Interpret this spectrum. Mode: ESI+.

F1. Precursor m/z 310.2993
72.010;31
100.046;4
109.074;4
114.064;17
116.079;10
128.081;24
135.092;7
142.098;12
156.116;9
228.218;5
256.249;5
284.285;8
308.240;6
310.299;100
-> No annotation. Elutes at 5.5 min.

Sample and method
Organism or sample type: Moorena bouillonii
Instrument: impact HD
Study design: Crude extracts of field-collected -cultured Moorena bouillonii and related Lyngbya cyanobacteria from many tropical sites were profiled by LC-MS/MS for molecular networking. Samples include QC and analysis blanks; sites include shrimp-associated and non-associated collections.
Shrimp association: shrimp
Extract: dichloromethane-methanol (2:1)
Material: cyanobacterial biomass
Setting: Guam
Latitude and longitude as deposited: 13.25 N, 144.65 E
Data set: Moorena bouillonii extracts
Accession: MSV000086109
